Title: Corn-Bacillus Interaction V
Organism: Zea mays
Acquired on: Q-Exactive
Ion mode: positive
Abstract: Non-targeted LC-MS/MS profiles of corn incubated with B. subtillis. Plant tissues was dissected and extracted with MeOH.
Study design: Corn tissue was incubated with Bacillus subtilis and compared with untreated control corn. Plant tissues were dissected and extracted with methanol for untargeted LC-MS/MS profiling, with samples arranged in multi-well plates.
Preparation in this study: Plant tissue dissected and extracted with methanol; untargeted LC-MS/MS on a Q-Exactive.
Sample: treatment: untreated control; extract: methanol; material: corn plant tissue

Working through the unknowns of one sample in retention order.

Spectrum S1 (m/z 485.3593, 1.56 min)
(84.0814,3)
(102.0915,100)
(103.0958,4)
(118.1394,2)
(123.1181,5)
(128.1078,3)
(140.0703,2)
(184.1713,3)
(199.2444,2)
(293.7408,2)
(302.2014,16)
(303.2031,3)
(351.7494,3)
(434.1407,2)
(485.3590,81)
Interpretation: [M+H]+ of C26H48N2O6; best candidate, uncertain: CC1(C)CC(OC(=O)CCC(=O)OC2CC(C)(C)N(CCO)C(C)(C)C2)CC(C)(C)N1CCO. A better scan would help confirm this.
Peak formulas, by exact mass: 102.0915: C5H12NO+; 485.3590: C26H49N2O6+ precursor
Possible structures for C26H48N2O6 [M+H]+ (probability): 0.59 CC1(C)CC(OC(=O)CCC(=O)OC2CC(C)(C)N(CCO)C(C)(C)C2)CC(C)(C)N1CCO; 0.04 CCON1C(C)(C)CC(OC(=O)CCC(=O)OC2CC(C)(C)N(OCC)C(C)(C)C2)CC1(C)C; 0.37 not listed

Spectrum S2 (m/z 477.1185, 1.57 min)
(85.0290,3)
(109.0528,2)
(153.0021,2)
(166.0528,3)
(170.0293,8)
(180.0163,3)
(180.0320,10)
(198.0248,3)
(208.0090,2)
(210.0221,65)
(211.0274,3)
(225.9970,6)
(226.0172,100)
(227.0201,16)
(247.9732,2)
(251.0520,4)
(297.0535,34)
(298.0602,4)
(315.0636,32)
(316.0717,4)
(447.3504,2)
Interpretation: Likely formula C18H24N2O11S ([M+H]+, ion C18H25N2O11S+).
Peak formulas, by exact mass: 170.0293: C3H8NO7+; 180.0320: C5H10NO4S+; 210.0221: C9H8NO3S+; 226.0172: C9H8NO4S+; 297.0535: C12H13N2O5S+ (loss of C6H12O6); 315.0636: C12H15N2O6S+ (loss of C6H10O5); 316.0717: C9H18NO9S+ (loss of C9H7NO2)

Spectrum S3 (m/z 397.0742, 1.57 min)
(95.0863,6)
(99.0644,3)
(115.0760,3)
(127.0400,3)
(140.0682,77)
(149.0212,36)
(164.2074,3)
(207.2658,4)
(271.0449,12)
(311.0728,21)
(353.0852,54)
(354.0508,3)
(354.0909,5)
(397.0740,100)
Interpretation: Likely formula C15H18O11 ([M+Na]+, ion C15H18NaO11+).
Peak formulas, by exact mass: 95.0863: C7H11+; 115.0760: C6H11O2+; 149.0212: C6H6NaO3+; 271.0449: C11H11O8+ (loss of C4H7NaO3); 311.0728: C12H16NaO8+ (loss of C3H2O3); 353.0852: C14H18NaO9+ (loss of CO2); 397.0740: C15H18NaO11+ precursor
Possible structures for C15H18O11 [M+Na]+ (probability): 0.17 Cc1occc(=O)c1OC1OC(COC(=O)CC(=O)O)C(O)C(O)C1O (in silico); 0.03 Cc1cc(OC2OC(COC(=O)CC(=O)O)C(O)C(O)C2O)cc(=O)o1 (in silico); 0.80 not listed

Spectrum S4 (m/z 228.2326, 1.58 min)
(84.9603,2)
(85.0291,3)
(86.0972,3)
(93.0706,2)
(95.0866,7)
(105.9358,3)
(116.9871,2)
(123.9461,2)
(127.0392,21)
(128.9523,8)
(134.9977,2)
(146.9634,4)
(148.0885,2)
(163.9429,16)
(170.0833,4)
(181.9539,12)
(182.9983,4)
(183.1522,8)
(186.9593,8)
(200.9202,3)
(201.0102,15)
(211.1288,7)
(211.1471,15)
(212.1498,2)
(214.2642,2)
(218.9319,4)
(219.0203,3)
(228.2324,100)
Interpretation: Tentative composition C14H30NO+. A better scan would help confirm this.

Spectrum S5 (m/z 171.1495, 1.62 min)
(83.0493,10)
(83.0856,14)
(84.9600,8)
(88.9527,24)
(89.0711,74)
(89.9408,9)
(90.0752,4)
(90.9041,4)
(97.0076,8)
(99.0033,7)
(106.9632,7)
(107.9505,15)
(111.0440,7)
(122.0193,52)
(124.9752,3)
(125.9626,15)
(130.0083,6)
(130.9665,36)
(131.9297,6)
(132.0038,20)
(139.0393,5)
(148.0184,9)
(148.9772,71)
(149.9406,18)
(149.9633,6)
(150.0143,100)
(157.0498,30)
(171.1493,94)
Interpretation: Tentative composition C9H19N2O+. This spectrum alone may not be enough to confirm it. Much of the strong signal is not assigned to this ion.

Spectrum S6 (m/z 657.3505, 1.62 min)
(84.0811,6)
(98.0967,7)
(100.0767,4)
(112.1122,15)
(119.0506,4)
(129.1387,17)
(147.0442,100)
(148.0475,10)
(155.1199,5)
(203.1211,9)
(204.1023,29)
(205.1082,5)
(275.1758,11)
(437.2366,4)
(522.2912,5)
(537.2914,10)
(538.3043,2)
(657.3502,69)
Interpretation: Tentative composition C34H49N4O9+.
Peak formulas, by exact mass: 84.0811: C5H10N+; 98.0967: C6H12N+; 100.0767: C5H10NO+; 112.1122: C7H14N+; 129.1387: C7H17N2+; 147.0442: C9H7O2+; 204.1023: C12H14NO2+; 275.1758: C16H23N2O2+; 537.2914: C26H41N4O8+ (loss of C8H8O); 657.3502: C34H49N4O9+ precursor
Possible structures for C34H48N4O9 [M+H]+ (probability): 0.11 O=C1CC(c2ccc(O)cc2)NCCCNCCCCN(C(=O)C=Cc2ccc(OC3OC(CO)C(O)C(O)C3O)cc2)CCCN1 (in silico); 0.03 O=C1CC(c2ccc(OC3OC(CO)C(O)C(O)C3O)cc2)NCCCNCCCCN(C(=O)C=Cc2ccc(O)cc2)CCCN1 (in silico); 0.86 not listed

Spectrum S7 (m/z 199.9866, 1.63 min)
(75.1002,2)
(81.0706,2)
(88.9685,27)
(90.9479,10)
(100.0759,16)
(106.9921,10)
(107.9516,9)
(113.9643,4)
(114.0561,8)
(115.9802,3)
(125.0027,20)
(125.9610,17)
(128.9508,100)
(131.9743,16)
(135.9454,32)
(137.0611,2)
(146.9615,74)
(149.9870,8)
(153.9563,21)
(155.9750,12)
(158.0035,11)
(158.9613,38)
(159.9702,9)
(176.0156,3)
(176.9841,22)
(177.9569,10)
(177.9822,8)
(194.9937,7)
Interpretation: Reads as inorganic or metal-containing ion.

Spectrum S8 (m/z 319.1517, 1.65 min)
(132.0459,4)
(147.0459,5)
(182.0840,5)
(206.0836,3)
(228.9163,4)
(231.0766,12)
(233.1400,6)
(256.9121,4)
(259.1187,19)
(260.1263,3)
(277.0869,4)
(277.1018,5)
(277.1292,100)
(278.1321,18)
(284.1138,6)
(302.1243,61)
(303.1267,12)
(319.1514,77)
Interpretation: Tentative composition C14H19N6O3+.
Peak formulas, by exact mass: 231.0766: C12H11N2O3+ (loss of C2H8N4); 233.1400: C12H17N4O+ (loss of C2H2N2O2); 259.1187: C13H15N4O2+ (loss of CH4N2O); 277.1292: C13H17N4O3+ (loss of CH2N2); 284.1138: C14H14N5O2+ (loss of H2O + NH3); 302.1243: C14H16N5O3+ (loss of NH3); 319.1514: C14H19N6O3+ precursor

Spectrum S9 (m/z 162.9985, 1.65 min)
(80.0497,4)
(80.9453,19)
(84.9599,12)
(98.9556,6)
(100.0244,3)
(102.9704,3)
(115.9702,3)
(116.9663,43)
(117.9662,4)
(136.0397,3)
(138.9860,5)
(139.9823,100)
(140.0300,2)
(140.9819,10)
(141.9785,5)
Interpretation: Reads as inorganic or metal-containing ion.

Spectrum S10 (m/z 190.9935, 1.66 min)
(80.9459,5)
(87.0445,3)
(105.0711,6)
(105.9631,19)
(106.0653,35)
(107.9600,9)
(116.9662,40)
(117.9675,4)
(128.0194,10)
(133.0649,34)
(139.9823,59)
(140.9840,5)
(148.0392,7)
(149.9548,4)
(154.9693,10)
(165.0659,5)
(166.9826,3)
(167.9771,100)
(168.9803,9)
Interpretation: Reads as inorganic or metal-containing ion.

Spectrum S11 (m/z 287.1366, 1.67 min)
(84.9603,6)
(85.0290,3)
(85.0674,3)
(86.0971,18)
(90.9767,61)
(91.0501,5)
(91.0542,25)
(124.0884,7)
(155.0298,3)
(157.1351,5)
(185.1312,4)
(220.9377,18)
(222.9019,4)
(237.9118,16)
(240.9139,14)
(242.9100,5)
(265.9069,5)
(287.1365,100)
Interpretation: Tentative composition C14H20N2NaO3+. A better scan would help confirm this.

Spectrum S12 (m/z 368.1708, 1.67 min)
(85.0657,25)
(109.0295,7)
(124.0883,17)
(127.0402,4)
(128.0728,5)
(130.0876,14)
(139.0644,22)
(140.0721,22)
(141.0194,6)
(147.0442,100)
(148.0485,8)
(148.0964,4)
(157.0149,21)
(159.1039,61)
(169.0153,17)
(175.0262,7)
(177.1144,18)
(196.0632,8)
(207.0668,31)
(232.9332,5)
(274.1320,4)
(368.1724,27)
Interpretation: Tentative composition C18H26NO7+. A better scan would help confirm this.
Peak formulas, by exact mass: 85.0657: C5H9O+; 109.0295: C6H5O2+; 127.0402: C6H7O3+; 141.0194: C6H5O4+; 147.0442: C9H7O2+; 159.1039: C11H13N+•; 177.1144: C11H15NO+•; 207.0668: C11H11O4+ (loss of C7H15NO3); 368.1724: C18H26NO7+ precursor

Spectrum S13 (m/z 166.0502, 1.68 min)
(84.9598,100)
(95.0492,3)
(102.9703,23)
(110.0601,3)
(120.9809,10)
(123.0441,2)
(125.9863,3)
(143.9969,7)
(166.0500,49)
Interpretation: Probably not a sample metabolite as such: calcium adduct ion, CaC2H12N3O3+.

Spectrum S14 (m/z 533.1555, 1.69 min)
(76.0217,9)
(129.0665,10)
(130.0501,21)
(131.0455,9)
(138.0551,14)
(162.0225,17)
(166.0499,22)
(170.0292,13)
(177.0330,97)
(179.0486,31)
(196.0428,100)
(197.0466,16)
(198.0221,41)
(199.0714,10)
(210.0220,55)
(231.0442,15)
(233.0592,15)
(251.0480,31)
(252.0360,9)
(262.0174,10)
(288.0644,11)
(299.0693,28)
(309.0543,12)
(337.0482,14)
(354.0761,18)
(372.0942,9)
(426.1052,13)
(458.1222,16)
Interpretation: Likely formula C20H28N4O11S ([M+H]+, ion C20H29N4O11S+). Class: Carboxylic acids and derivatives.
Peak formulas, by exact mass: 76.0217: C2H6NS+; 129.0665: C5H9N2O2+; 130.0501: C5H8NO3+; 131.0455: C4H7N2O3+; 138.0551: C7H8NO2+; 162.0225: C5H8NO3S+; 166.0499: C8H8NO3+; 170.0292: C3H8NO7+; 196.0428: C9H10NO2S+; 198.0221: C8H8NO3S+; 199.0714: C8H11N2O4+; 210.0220: C9H8NO3S+; 252.0360: C7H10NO9+; 299.0693: C12H15N2O5S+; 309.0543: C13H13N2O5S+; 337.0482: C14H13N2O6S+ (loss of C6H16N2O5); 458.1222: C18H24N3O9S+ (loss of C2H5NO2)

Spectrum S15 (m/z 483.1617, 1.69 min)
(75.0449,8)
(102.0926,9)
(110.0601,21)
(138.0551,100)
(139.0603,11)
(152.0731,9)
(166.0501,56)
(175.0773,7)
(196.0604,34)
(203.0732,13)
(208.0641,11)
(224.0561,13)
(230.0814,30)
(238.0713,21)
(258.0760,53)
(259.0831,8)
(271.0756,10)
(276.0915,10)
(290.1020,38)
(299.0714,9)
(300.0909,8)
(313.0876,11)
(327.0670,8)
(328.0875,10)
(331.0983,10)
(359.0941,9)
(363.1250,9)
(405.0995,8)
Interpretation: Tentative composition C21H27N2O11+.
Peak formulas, by exact mass: 75.0449: C3H7O2+; 110.0601: C6H8NO+; 138.0551: C7H8NO2+; 166.0501: C8H8NO3+; 196.0604: C9H10NO4+; 203.0732: C15H9N+•; 208.0641: C13H8N2O+•; 224.0561: C10H10NO5+; 230.0814: C13H12NO3+; 238.0713: C11H12NO5+; 258.0760: C14H12NO4+; 259.0831: C11H15O7+; 276.0915: C7H18NO10+; 290.1020: C15H16NO5+ (loss of C6H11NO6); 299.0714: C8H15N2O10+ (loss of C13H12O); 300.0909: C9H18NO10+ (loss of C12H9NO); 313.0876: C9H17N2O10+ (loss of C12H10O); 327.0670: C9H15N2O11+ (loss of C12H12); 328.0875: C10H18NO11+ (loss of C11H9N); 331.0983: C9H19N2O11+ (loss of C12H8)

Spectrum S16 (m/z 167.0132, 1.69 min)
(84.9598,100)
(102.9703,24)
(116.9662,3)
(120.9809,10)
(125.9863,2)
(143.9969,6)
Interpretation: Reads as inorganic or metal-containing ion.

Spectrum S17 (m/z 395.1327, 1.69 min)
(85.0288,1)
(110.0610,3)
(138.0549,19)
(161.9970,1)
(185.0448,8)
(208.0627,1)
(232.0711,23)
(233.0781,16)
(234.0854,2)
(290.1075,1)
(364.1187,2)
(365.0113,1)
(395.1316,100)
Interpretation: Likely Syringin, COc1cc(C=CCO)cc(OC)c1OC1OC(CO)C(O)C(O)C1O or a close isomer (C17H24O9, [M+Na]+). Class: Organooxygen compounds.
Peak formulas, by exact mass: 85.0288: C4H5O2+; 185.0448: C8H9O5+; 232.0711: C11H13NaO4+•; 233.0781: C11H14NaO4+ (loss of C6H10O5); 395.1316: C17H24NaO9+ precursor
Possible structures for C17H24O9 [M+Na]+ (probability): 0.86 Syringin, COc1cc(C=CCO)cc(OC)c1OC1OC(CO)C(O)C(O)C1O; 0.14 not listed

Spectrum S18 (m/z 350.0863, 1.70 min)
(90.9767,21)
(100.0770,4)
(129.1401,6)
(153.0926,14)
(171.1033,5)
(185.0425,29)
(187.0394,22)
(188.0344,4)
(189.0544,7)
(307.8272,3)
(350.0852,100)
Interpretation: Likely formula C14H17NO8 ([M+Na]+, ion C14H17NNaO8+). A better scan would help confirm this.
Peak formulas, by exact mass: 171.1033: C12H13N+•; 185.0425: C6H10NaO5+ (loss of C8H7NO3); 187.0394: C11H7O3+ (loss of C3H10NNaO5); 188.0344: C10H6NO3+ (loss of C4H11NaO5); 189.0544: C11H9O3+ (loss of C3H8NNaO5); 350.0852: C14H17NNaO8+ precursor
Possible structures for C14H17NO8 [M+Na]+ (probability): 0.28 HBOA + O-Hex, O=C1Nc2ccccc2OC1OC1OC(CO)C(O)C(O)C1O; 0.04 O=C1Oc2ccccc2NC1OC1OC(CO)C(O)C(O)C1O; 0.68 not listed

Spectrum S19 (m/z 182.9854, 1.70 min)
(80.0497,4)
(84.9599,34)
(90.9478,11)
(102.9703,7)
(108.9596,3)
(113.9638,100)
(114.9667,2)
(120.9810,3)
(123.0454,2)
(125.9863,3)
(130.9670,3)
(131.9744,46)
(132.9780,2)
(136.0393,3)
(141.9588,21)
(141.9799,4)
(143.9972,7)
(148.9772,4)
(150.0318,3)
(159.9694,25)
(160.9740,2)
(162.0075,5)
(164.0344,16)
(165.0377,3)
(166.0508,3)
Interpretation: Reads as inorganic or metal-containing ion.
